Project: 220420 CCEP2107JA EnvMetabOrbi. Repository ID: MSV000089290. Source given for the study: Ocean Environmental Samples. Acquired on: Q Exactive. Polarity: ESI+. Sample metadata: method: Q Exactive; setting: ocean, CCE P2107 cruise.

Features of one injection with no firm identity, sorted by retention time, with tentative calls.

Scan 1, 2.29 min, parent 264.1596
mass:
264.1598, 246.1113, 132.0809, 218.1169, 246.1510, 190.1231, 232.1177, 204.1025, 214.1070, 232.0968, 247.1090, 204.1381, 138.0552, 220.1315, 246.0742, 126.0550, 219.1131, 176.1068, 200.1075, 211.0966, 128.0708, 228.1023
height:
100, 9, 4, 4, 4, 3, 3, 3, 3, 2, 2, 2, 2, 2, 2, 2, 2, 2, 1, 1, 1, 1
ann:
C15H22NO3+ precursor, -, C9H10N+, C13H16NO2+, -, C12H16NO+, -, C12H14NO2+, -, -, -, C13H18NO+, C7H8NO2+, -, -, C6H8NO2+, -, C11H14NO+, C13H14NO+, -, C6H10NO2+, -
What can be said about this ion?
Ion formula C15H22NO3+; adduct and structure open. Confidence 0.91.

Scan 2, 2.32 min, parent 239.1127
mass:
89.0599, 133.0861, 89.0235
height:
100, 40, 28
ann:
C4H9O2+, C6H13O3+, C3H5O3+
Which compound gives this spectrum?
Tentatively O=C(O)OCCOCCOCCOCCO (C9H18O7, [M+H]+). Confidence 0.55.
Structure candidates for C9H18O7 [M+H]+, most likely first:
  O=C(O)OCCOCCOCCOCCO (55%)
  not listed (45%)

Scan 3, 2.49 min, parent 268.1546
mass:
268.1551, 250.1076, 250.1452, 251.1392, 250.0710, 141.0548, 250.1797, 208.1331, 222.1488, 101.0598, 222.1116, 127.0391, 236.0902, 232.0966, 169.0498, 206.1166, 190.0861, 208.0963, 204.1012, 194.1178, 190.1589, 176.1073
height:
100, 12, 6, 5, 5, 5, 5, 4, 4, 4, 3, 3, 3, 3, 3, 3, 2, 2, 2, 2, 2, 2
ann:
C14H22NO4+ precursor, -, -, -, -, C7H9O3+, -, C12H18NO2+, C13H20NO2+, C5H9O2+, -, C6H7O3+, -, -, C8H9O4+, -, C11H12NO2+, C11H14NO3+, C12H14NO2+, C11H16NO2+, C13H20N+, C11H14NO+
What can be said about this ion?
Ion formula C14H22NO4+; adduct and structure open. Confidence 0.94.

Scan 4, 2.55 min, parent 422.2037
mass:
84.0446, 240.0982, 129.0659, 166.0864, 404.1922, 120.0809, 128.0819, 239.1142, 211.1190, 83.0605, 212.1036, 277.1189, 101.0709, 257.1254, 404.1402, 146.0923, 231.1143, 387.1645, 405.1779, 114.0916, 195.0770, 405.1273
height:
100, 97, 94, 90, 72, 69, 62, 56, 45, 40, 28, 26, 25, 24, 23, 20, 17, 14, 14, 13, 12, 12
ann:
C4H6NO+, C10H14N3O4+, C5H9N2O2+, C9H12NO2+, C19H26N5O5+, C8H10N+, C5H10N3O+, C10H15N4O3+, C9H15N4O2+, C4H7N2+, C9H14N3O3+, C14H17N2O4+, C4H9N2O+, C10H17N4O4+, -, C5H12N3O2+, -, -, C19H25N4O6+, C6H12NO+, C9H11N2O3+, -
What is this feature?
[M+H]+ of C19H27N5O6; probably Gln-Gln-Phe, NC(=O)CCC(N)C(=O)NC(CCC(N)=O)C(=O)NC(Cc1ccccc1)C(=O)O or a near isomer. Confidence 0.71.
Structure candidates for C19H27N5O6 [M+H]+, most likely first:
  Gln-Gln-Phe, NC(=O)CCC(N)C(=O)NC(CCC(N)=O)C(=O)NC(Cc1ccccc1)C(=O)O (71%)
  not listed (29%)

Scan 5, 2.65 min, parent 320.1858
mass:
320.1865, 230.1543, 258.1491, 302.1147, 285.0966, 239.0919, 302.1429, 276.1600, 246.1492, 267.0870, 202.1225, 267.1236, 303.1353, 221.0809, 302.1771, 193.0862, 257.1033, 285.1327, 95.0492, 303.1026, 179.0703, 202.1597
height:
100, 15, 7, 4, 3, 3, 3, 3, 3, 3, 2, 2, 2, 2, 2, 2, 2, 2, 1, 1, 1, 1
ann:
C18H26NO4+ precursor, C15H20NO+, C16H20NO2+, -, -, -, -, C16H22NO3+, C15H20NO2+, -, C13H16NO+, -, -, C12H13O4+, -, C11H13O3+, -, -, C6H7O+, -, C10H11O3+, C14H20N+
What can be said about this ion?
Ion formula probably C18H26NO4+. Confidence 0.76.

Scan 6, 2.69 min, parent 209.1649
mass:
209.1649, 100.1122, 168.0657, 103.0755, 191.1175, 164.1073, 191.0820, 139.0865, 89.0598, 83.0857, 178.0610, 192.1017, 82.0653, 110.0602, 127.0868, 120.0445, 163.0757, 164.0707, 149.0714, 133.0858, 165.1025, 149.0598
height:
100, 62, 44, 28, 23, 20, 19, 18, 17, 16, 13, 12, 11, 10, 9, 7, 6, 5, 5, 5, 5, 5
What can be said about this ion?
Ion formula C12H21N2O+; adduct and structure open.

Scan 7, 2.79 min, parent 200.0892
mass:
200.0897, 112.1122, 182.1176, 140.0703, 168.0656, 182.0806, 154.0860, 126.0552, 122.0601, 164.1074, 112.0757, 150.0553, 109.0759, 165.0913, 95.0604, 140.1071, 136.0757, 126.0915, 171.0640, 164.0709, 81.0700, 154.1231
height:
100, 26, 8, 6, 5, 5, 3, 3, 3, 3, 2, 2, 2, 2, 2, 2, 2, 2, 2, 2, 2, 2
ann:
C7H15NNaO4+ precursor, -, -, C7H10NO2+, -, -, -, C6H8NO2+, C7H8NO+, -, C6H10NO+, -, -, -, -, -, -, C7H12NO+, -, -, C6H9+, -
Which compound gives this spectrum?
Ion C7H15NNaO4+, likely [M+Na]+ of C7H15NO4; structure open. This ion alone may not settle the call. Confidence 0.75.

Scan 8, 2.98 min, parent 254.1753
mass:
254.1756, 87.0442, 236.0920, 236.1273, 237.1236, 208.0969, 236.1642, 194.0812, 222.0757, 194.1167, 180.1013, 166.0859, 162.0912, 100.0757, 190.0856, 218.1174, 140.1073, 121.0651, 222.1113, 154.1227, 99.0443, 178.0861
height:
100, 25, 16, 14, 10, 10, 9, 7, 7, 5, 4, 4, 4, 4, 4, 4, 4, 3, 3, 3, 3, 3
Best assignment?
Ion formula C14H24NO3+; adduct and structure open.

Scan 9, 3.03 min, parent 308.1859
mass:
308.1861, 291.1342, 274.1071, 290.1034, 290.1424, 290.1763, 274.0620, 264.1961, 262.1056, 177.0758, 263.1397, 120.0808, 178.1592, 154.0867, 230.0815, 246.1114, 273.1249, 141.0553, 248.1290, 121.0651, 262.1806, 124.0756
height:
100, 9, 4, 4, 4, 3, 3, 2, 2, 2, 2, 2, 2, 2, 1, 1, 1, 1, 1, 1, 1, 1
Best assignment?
Ion formula probably C17H26NO4+. The call may need more than this one scan.

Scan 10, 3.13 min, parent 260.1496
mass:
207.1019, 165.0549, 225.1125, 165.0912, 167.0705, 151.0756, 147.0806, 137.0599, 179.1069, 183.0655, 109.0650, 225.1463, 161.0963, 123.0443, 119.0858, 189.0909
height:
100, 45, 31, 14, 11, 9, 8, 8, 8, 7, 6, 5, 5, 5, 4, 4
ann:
C12H15O3+, C9H9O3+, C12H17O4+, C10H13O2+, C9H11O3+, C9H11O2+, C10H11O+, C8H9O2+, C11H15O2+, C9H11O4+, C7H9O+, -, C11H13O+, C7H7O2+, C9H11+, C12H13O2+
What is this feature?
Ion C12H22NO5+, likely [M+NH4]+ of C12H18O5; structure open. A better scan would help confirm this. Confidence 0.88.

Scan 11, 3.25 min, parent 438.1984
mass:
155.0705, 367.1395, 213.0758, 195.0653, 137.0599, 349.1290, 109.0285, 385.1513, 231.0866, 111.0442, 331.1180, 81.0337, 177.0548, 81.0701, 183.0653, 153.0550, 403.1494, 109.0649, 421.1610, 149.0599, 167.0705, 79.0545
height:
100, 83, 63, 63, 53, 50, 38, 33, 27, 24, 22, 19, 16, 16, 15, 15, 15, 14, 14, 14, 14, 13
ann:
C8H11O3+, C18H23O8+, C10H13O5+, C10H11O4+, C8H9O2+, C18H21O7+, C6H5O2+, -, C10H15O6+, C6H7O2+, -, C5H5O+, C10H9O3+, C6H9+, C9H11O4+, C8H9O3+, -, C7H9O+, -, C9H9O2+, C9H11O3+, C6H7+
Best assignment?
Ion formula probably C18H32NO11+. Confidence 0.75.

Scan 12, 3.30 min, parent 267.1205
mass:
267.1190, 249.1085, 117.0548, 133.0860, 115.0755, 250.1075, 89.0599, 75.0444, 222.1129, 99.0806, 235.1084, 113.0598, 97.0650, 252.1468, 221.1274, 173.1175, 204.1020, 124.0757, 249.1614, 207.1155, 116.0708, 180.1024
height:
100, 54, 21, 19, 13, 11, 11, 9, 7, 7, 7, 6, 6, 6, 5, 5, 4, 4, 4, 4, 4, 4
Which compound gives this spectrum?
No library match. No confident formula. Fragments with one fitting formula: 173.1175 C9H17O3+, 133.0860 C6H13O3+, 124.0757 C7H10NO+, 117.0548 C5H9O3+, 116.0708 C5H10NO2+, 115.0755 C6H11O2+, 113.0598 C6H9O2+, 99.0806 C6H11O+, 97.0650 C6H9O+, 89.0599 C4H9O2+, 75.0444 C3H7O2+. Often a marker: 133.0860 (polyethylene glycol unit), 89.0599 (polyethylene glycol unit); isomers are possible.

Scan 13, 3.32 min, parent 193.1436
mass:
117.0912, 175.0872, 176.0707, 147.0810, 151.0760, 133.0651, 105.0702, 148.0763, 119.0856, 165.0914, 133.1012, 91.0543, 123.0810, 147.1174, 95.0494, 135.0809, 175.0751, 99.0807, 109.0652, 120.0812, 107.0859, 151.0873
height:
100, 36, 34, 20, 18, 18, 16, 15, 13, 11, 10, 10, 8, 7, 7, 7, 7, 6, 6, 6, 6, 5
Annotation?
Ion C9H21O4+, likely [M+H]+ of C9H20O4; structure open.

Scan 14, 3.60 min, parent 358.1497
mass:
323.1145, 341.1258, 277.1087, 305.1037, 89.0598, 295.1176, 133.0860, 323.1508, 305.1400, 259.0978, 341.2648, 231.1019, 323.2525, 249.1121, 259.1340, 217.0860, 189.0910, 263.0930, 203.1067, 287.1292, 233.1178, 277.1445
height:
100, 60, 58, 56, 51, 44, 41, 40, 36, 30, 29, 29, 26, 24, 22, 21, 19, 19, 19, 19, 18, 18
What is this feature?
Ion formula C16H24NO8+; adduct and structure open. A better scan would help confirm this.

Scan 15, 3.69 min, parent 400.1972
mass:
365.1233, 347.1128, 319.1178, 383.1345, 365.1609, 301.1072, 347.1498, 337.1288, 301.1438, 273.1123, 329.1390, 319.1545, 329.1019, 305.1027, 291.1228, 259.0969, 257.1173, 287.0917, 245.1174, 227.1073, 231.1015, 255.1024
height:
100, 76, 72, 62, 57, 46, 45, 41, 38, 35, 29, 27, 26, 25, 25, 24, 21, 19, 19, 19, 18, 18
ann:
-, -, C17H19O6+, -, -, C17H17O5+, C19H23O6+, C17H21O7+, C18H21O4+, C16H17O4+, C19H21O5+, C18H23O5+, -, C16H17O6+, C16H19O5+, -, C16H17O3+, C16H15O5+, -, -, -, C16H15O3+
Identity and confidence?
Ion C19H30NO8+, likely [M+NH4]+ of C19H26O8; structure open. Confidence 0.95.

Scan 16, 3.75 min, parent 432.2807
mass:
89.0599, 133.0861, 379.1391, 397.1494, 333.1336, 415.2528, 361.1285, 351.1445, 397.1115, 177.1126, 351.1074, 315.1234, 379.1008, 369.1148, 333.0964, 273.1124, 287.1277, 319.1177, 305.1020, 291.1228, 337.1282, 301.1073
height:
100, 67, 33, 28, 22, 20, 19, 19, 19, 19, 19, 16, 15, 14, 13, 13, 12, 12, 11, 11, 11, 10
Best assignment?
[M+NH4]+ of C18H38O10; probably Nonaethylene glycol, OCCOCCOCCOCCOCCOCCOCCOCCOCCO or a near isomer. Some main peaks are unassigned, so the spectrum may be mixed.

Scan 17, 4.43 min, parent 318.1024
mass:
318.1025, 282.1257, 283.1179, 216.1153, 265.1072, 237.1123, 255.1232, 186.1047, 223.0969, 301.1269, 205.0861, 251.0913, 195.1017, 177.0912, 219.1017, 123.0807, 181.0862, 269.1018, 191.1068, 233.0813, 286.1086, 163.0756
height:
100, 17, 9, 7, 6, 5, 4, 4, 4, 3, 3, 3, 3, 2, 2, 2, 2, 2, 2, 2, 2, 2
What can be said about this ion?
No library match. No confident formula. Neutral losses: HCl to 282.1257. Fragments with one fitting formula: 123.0807 C8H11O+.

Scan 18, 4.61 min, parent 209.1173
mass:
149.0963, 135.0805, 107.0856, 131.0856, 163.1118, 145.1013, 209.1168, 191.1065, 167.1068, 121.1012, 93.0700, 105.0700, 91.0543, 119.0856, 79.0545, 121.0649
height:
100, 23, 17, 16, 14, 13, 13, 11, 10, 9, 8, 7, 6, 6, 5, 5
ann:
C10H13O+, C9H11O+, C8H11+, C10H11+, C11H15O+, C11H13+, C12H17O3+ precursor, C12H15O2+, C10H15O2+, C9H13+, C7H9+, C8H9+, C7H7+, C9H11+, C6H7+, C8H9O+
Annotation?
[M+H-H2O]+ of C12H18O4; a weak lead is 12-hydroxyjasmonic acid, O=C(O)CC1CCC(=O)C1CC=CCCO or something close to it. Confidence 0.63.
Structure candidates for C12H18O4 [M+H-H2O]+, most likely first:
  12-hydroxyjasmonic acid, O=C(O)CC1CCC(=O)C1CC=CCCO (11%)
  4'-hydroxyjasmonic acid, CC(O)C=CCC1C(=O)CCC1CC(=O)O (6%)
  not listed (83%)

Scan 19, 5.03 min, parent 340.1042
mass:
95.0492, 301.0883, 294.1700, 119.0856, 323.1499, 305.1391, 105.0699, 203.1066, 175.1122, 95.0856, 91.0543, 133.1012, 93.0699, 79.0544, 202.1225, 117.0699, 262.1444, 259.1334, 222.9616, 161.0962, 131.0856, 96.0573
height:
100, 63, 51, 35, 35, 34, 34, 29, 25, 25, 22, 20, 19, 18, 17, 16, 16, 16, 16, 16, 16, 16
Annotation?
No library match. No confident formula. Fragments with one fitting formula: 133.1012 C10H13+, 131.0856 C10H11+, 119.0856 C9H11+, 117.0699 C9H9+, 105.0699 C8H9+, 95.0856 C7H11+, 95.0492 C6H7O+, 93.0699 C7H9+, 91.0543 C7H7+, 79.0544 C6H7+. Often a marker: 91.0543 (benzyl or tropylium); isomers are possible.

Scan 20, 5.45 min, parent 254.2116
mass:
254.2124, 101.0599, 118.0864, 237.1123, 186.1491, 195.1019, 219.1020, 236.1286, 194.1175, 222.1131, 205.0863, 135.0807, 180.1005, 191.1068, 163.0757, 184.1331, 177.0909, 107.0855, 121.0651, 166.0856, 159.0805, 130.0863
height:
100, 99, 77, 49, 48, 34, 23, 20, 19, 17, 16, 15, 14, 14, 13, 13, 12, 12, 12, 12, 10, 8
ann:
C15H28NO2+ precursor, C5H9O2+, -, -, C10H20NO2+, -, -, -, -, -, -, C9H11O+, -, -, -, C10H18NO2+, -, C8H11+, C8H9O+, -, -, -
Annotation?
Ion formula probably C15H28NO2+. The call may need more than this one scan. Confidence 0.69.

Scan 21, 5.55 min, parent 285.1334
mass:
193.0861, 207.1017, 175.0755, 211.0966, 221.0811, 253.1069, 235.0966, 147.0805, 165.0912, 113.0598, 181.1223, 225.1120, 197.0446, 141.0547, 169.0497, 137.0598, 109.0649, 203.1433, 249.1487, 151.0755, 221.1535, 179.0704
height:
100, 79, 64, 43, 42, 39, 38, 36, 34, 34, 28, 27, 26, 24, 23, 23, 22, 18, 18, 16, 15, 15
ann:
C11H13O3+, C12H15O3+, C11H11O2+, C11H15O4+, C12H13O4+, C13H17O5+, C13H15O4+, C10H11O+, C10H13O2+, C6H9O2+, C11H17O2+, C12H17O4+, C9H9O5+, C7H9O3+, C8H9O4+, C8H9O2+, C7H9O+, -, -, C9H11O2+, -, C10H11O3+
Annotation?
Ion C14H21O6+, likely [M+H]+ of C14H20O6; structure open. Confidence 0.83.

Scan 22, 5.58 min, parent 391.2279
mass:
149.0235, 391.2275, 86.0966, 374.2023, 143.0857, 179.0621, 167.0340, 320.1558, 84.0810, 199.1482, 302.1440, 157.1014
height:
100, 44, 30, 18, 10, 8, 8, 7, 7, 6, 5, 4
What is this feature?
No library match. No confident formula. Neutral losses: NH3 to 374.2023. Fragments with one fitting formula: 143.0857 C11H11+, 86.0966 C5H12N+, 84.0810 C5H10N+. Often a marker: 86.0966 (leucine or isoleucine immonium); isomers are possible.
